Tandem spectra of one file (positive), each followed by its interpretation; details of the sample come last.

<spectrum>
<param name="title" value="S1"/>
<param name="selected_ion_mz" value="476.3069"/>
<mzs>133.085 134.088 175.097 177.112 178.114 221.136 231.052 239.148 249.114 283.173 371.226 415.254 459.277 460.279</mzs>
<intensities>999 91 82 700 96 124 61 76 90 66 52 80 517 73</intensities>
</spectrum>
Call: Precursor loses NH3 to 459.277. Likely decaethylene glycol, OCCOCCOCCOCCOCCOCCOCCOCCOCCOCCO (C20H42O11, [M+NH4]+). Estimated probability 0.87. Eluted at 3.3 min.
Candidates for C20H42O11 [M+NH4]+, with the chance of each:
  87% decaethylene glycol, OCCOCCOCCOCCOCCOCCOCCOCCOCCOCCO
  13% other

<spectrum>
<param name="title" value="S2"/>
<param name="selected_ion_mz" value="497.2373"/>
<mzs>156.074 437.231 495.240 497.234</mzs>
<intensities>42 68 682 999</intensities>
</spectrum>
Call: The ion is C20H42KO11+. This ion alone may not settle the call. Eluted at 3.3 min.

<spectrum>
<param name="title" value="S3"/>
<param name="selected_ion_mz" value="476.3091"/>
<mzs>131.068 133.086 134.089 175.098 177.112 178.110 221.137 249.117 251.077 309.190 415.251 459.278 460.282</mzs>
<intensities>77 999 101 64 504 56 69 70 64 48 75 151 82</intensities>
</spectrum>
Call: Likely decaethylene glycol, OCCOCCOCCOCCOCCOCCOCCOCCOCCOCCO (C20H42O11, [M+NH4]+). Estimated probability 0.86. Eluted at 3.3 min.
Candidates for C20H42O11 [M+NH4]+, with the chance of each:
  86% decaethylene glycol, OCCOCCOCCOCCOCCOCCOCCOCCOCCOCCO
  14% other

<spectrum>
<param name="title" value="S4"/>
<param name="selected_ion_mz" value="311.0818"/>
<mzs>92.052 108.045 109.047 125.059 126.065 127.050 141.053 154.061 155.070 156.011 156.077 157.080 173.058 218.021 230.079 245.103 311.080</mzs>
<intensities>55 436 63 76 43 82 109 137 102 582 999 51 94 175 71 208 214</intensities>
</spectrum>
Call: Likely Sulfadimethoxine, COc1cc(NS(=O)(=O)c2ccc(N)cc2)nc(OC)n1 (C12H14N4O4S, [M+H]+). Class: Benzene and substituted derivatives. Estimated probability 0.78. Eluted at 4.4 min.
Candidates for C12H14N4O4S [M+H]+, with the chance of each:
  78% Sulfadimethoxine, COc1cc(NS(=O)(=O)c2ccc(N)cc2)nc(OC)n1
  9% sulphamoprine, COc1cc(OC)nc(NS(=O)(=O)c2ccc(N)cc2)n1
  5% Sulfadoxine, COc1ncnc(NS(=O)(=O)c2ccc(N)cc2)c1OC
  8% other

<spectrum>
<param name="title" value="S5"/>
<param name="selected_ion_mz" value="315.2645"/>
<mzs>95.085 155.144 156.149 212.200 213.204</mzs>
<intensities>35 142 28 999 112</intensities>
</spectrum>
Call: Tentatively 2-[3-(decanoylamino)propyl-dimethylazaniumyl]acetate, CCCCCCCCCC(=O)NCCC[N+](C)(C)CC(=O)[O-] (C17H34N2O3, [M+H]+). Estimated probability 0.54. Eluted at 5.1 min.
Candidates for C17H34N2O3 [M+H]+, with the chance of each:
  54% 2-[3-(decanoylamino)propyl-dimethylazaniumyl]acetate, CCCCCCCCCC(=O)NCCC[N+](C)(C)CC(=O)[O-]
  46% other

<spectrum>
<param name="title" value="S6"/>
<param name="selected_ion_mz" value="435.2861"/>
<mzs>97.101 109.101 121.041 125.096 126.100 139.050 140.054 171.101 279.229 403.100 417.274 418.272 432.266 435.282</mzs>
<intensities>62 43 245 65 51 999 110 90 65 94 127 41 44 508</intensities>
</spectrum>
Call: Precursor loses H2O to 417.274. Likely formula C24H38N2O5 ([M+H]+, ion C24H39N2O5+). Estimated probability 0.82. Eluted at 6.2 min.
Candidates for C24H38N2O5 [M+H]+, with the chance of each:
  11% O=C(O)CCCCCCCCCCCCCCCCC(=O)Nc1ncccc1C(=O)O (in silico)
  89% other

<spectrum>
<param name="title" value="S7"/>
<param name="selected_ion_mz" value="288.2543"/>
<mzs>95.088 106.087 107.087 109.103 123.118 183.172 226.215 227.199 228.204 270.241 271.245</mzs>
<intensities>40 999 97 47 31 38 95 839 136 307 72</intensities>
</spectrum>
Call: [M+H]+ of C16H33NO3; probably Lauryl diethanolamide, CCCCCCCCCCCC(=O)N(CCO)CCO or a near isomer. Estimated probability 0.84. Eluted at 6.6 min.
Candidates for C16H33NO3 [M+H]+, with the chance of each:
  84% Lauryl diethanolamide, CCCCCCCCCCCC(=O)N(CCO)CCO
  16% other

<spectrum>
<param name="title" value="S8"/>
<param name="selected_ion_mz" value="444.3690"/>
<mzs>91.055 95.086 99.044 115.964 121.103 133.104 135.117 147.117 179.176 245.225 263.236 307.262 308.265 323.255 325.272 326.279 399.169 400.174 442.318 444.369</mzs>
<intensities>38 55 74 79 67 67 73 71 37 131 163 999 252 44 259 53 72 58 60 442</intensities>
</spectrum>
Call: By mass alone: 121.103 C9H13+, 95.086 C7H11+. No formula scored well. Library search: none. Eluted at 6.7 min.

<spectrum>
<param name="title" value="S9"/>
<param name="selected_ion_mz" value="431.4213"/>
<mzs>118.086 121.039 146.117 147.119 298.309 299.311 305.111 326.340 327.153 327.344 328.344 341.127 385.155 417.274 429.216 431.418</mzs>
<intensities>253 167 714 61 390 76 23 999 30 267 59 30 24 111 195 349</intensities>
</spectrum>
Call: [M+H]+ of C25H54N2O3; probably CCCCCCCCCCCCCCCCN(CCO)CCCN(CCO)CCO or a near isomer. Estimated probability 0.71. Eluted at 6.8 min.
Candidates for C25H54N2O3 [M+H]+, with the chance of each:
  71% CCCCCCCCCCCCCCCCN(CCO)CCCN(CCO)CCO
  29% other

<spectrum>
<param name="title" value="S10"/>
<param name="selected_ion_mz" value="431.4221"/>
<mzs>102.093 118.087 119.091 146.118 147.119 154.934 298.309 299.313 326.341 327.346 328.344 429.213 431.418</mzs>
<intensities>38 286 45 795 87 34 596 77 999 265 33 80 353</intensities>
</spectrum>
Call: [M+H]+ of C25H54N2O3; probably CCCCCCCCCCCCCCCCN(CCO)CCCN(CCO)CCO or a near isomer. Estimated probability 0.72. Eluted at 6.8 min.
Candidates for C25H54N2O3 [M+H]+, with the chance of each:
  72% CCCCCCCCCCCCCCCCN(CCO)CCCN(CCO)CCO
  28% other

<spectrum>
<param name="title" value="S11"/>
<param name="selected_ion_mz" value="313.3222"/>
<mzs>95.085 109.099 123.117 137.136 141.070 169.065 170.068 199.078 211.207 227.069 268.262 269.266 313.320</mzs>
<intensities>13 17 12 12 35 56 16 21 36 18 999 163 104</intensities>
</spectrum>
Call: Precursor loses C2H7N to 268.262. [M+H]+ of C19H40N2O; probably N-[3-(dimethylamino)propyl]tetradecanamide, CCCCCCCCCCCCCC(=O)NCCCN(C)C or a near isomer. Estimated probability 0.80. Eluted at 7.0 min.
Candidates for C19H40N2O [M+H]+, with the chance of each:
  80% N-[3-(dimethylamino)propyl]tetradecanamide, CCCCCCCCCCCCCC(=O)NCCCN(C)C
  20% other

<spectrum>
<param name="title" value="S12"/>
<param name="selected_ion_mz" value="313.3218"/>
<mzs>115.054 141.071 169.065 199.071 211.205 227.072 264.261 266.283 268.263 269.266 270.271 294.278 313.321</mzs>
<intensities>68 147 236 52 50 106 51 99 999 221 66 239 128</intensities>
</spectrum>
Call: Precursor loses C2H7N to 268.263. [M+H]+ of C19H40N2O; probably N-[3-(dimethylamino)propyl]tetradecanamide, CCCCCCCCCCCCCC(=O)NCCCN(C)C or a near isomer. Estimated probability 0.76. Eluted at 7.1 min.
Candidates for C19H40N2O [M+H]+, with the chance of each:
  76% N-[3-(dimethylamino)propyl]tetradecanamide, CCCCCCCCCCCCCC(=O)NCCCN(C)C
  24% other

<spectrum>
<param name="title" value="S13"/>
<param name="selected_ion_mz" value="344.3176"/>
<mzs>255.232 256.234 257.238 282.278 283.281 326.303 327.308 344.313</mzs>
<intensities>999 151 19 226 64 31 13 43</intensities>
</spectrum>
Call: Tentative composition C20H42NO3+. Estimated probability 0.74. Eluted at 7.5 min.

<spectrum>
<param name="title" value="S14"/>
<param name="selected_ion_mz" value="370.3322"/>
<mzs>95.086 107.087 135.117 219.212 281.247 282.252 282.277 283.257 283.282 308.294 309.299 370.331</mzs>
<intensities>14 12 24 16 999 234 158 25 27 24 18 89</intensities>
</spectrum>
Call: Likely formula C22H44NO3 ([M]+, ion C22H44NO3+). Estimated probability 0.81. Eluted at 7.6 min.
Candidates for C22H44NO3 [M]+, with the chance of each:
  19% CCCCCCC=CCCCCCCCC(=O)OCC[N+](C)(C)CCO (in silico)
  81% other

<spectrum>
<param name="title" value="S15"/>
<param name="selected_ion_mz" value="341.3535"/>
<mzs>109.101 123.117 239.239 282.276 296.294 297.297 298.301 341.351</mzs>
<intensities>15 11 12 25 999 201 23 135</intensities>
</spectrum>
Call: Precursor loses C2H7N to 296.294. [M+H]+ of C21H44N2O; probably N-[3-(dimethylamino)propyl]hexadecanamide, CCCCCCCCCCCCCCCC(=O)NCCCN(C)C or a near isomer. Estimated probability 0.74. Eluted at 7.7 min.
Candidates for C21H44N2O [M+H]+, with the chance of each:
  74% N-[3-(dimethylamino)propyl]hexadecanamide, CCCCCCCCCCCCCCCC(=O)NCCCN(C)C
  26% other

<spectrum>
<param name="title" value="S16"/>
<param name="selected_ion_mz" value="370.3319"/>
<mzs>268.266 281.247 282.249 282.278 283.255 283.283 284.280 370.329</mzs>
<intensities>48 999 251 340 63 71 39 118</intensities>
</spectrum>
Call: Likely formula C22H44NO3 ([M]+, ion C22H44NO3+). Estimated probability 0.81. Eluted at 7.7 min.
Candidates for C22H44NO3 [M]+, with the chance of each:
  19% CCCCCCC=CCCCCCCCC(=O)OCC[N+](C)(C)CCO (in silico)
  81% other

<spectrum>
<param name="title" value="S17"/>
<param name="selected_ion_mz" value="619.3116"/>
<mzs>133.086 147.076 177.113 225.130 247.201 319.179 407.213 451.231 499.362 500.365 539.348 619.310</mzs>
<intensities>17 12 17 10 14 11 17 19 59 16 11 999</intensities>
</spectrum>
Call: Tentative formulas, best first: C27H53N2NaO8PS+ (100% of fragment height). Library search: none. Eluted at 7.7 min.

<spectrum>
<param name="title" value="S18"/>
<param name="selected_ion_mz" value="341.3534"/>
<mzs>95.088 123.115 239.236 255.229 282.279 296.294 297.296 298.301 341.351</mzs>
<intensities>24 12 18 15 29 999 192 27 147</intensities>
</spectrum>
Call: Precursor loses C2H7N to 296.294. [M+H]+ of C21H44N2O; probably N-[3-(dimethylamino)propyl]hexadecanamide, CCCCCCCCCCCCCCCC(=O)NCCCN(C)C or a near isomer. Estimated probability 0.74. Eluted at 7.7 min.
Candidates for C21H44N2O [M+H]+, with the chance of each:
  74% N-[3-(dimethylamino)propyl]hexadecanamide, CCCCCCCCCCCCCCCC(=O)NCCCN(C)C
  26% other

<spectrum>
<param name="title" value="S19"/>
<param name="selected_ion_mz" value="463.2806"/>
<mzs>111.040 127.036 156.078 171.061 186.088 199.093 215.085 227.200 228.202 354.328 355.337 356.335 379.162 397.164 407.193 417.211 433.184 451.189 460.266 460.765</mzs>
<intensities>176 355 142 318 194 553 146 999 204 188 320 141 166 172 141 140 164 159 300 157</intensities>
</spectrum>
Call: Tentative composition C23H44O7P+. This ion alone may not settle the call. Eluted at 8.1 min.

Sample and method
Organism listed for the study: Homo sapiens
Acquired on: maXis
Health: no asthma
Material: child mattress dust
Data set: Mattress Dust
